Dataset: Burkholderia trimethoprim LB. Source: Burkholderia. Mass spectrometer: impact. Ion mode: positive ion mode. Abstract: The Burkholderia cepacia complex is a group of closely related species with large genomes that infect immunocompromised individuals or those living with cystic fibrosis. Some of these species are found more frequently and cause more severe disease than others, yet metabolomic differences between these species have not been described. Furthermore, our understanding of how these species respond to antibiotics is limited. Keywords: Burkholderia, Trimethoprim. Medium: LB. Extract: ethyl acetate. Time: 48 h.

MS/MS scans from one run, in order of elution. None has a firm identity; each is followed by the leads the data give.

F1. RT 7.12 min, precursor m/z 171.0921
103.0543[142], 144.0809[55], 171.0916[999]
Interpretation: Likely formula C11H10N2 ([M+H]+, ion C11H11N2+). A better scan would help confirm this. (p = 0.85).
Fragment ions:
  103.0543 C8H7+
  144.0809 C10H10N+
  171.0916 C11H11N2+ precursor

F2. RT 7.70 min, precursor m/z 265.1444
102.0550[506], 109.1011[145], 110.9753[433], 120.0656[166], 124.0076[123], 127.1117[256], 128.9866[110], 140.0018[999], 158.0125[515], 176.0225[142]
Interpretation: Fragments with one fitting formula: 127.1117 C8H15O+, 109.1011 C8H13+, 102.0550 C4H8NO2+.

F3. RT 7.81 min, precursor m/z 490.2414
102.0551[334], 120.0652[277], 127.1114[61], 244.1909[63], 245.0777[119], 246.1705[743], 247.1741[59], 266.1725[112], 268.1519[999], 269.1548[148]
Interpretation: Fragments with one fitting formula: 120.0652 C4H10NO3+, 102.0551 C4H8NO2+.

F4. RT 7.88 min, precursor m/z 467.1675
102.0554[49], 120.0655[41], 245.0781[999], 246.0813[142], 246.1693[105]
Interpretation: Ion formula probably C24H28NaO8+. (p = 0.78).
Fragment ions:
  245.0781 C12H14NaO4+

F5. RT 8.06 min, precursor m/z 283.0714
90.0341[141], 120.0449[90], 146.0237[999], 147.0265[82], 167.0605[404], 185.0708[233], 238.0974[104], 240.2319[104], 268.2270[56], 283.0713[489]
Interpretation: Likely formula C15H10N2O4 ([M+H]+, ion C15H11N2O4+). (p = 0.76).
Fragment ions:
  90.0341 C6H4N+
  120.0449 C7H6NO+
  167.0605 C11H7N2+
  185.0708 C11H9N2O+
  283.0713 C15H11N2O4+ precursor

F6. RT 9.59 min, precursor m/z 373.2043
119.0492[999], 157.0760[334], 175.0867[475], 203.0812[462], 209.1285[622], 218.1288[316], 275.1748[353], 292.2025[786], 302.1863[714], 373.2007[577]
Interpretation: Fragments with one fitting formula: 157.0760 C10H9N2+.

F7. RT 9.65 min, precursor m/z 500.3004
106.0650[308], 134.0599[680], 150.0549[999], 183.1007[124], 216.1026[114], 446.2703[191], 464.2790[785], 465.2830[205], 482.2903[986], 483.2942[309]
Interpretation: Ion formula probably C29H42NO6+. (p = 0.83).
Fragment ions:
  106.0650 C7H8N+
  134.0599 C8H8NO+
  150.0549 C8H8NO2+
  183.1007 C10H15O3+
  216.1026 C13H14NO2+
  446.2703 C29H36NO3+
  464.2790 C29H38NO4+
  482.2903 C29H40NO5+

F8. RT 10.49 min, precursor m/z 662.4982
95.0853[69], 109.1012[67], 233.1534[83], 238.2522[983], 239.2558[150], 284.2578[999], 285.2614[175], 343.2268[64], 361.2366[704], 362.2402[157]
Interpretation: Formula candidates: C39H68NO7+ (81% of fragment height). If right, neutral C39H67NO7, [M+H]+. Assuming C39H68NO7+: fragments: 361.2366 C22H33O4+, 343.2268 C22H31O3+, 284.2578 C17H34NO2+, 238.2522 C16H32N+, 233.1534 C15H21O2+, 109.1012 C8H13+, 95.0853 C7H11+.

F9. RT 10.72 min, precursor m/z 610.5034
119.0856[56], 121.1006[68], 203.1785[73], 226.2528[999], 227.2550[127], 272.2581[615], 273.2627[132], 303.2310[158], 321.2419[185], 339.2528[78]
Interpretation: Ion formula probably C36H68NO6+. (p = 0.53).
Fragment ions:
  119.0856 C9H11+
  121.1006 C9H13+
  203.1785 C15H23+
  226.2528 C15H32N+
  272.2581 C16H34NO2+
  303.2310 C20H31O2+
  321.2419 C20H33O3+
  339.2528 C20H35O4+

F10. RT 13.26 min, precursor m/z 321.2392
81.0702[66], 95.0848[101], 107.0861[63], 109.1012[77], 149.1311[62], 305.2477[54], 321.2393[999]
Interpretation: Ion formula probably C18H34NaO3+. (p = 0.62).
Fragment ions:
  81.0702 C6H9+
  95.0848 C7H11+
  107.0861 C8H11+
  109.1012 C8H13+
  321.2393 C18H34NaO3+ precursor
Candidates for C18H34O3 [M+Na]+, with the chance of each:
  FA 18:1+1O, CCCCCCCCC1OC1CCCCCCCC(=O)O 49%
  12-Oxooctadecanoic acid, CCCCCCC(=O)CCCCCCCCCCC(=O)O 4%
  none of these 47%

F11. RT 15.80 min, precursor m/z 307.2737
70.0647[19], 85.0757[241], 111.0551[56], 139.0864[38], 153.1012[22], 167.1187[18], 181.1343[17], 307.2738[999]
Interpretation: Formula candidates: C19H35N2O+ (91% of fragment height). If right, neutral C19H34N2O, [M+H]+. Assuming C19H35N2O+: peaks explained: 181.1343 C10H17N2O+, 167.1187 C9H15N2O+, 153.1012 C8H13N2O+, 139.0864 C7H11N2O+, 111.0551 C5H7N2O+, 85.0757 C4H9N2+, 70.0647 C4H8N+.

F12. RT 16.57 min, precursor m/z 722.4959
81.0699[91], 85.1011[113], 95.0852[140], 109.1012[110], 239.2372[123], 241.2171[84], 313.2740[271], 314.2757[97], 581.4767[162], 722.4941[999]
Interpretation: Probably PS 31:0, C37H72NO10P, as [M+H]+. (p = 0.76).
Fragment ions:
  81.0699 C6H9+
  85.1011 C6H13+
  95.0852 C7H11+
  109.1012 C8H13+
  239.2372 C16H31O+
  241.2171 C15H29O2+
  313.2740 C19H37O3+
  581.4767 C35H65O6+
  722.4941 C37H73NO10P+ precursor

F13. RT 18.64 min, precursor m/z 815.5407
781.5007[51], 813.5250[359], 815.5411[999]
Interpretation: Ion formula probably C42H81NaO11P+. This ion alone may not settle the call.

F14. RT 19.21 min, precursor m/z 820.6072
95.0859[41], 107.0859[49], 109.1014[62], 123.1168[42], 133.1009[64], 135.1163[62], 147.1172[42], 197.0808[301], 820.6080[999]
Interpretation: Fragments with one fitting formula: 147.1172 C11H15+, 135.1163 C10H15+, 133.1009 C10H13+, 123.1168 C9H15+, 109.1014 C8H13+, 107.0859 C8H11+, 95.0859 C7H11+.

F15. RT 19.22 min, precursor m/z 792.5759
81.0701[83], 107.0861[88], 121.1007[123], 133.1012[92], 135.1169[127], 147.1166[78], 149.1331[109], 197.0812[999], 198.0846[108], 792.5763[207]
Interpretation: Ion formula probably C42H83NO10P+.
Fragment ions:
  81.0701 C6H9+
  107.0861 C8H11+
  121.1007 C9H13+
  133.1012 C10H13+
  135.1169 C10H15+
  147.1166 C11H15+
  149.1331 C11H17+
  197.0812 C10H13O4+
  792.5763 C42H83NO10P+ precursor
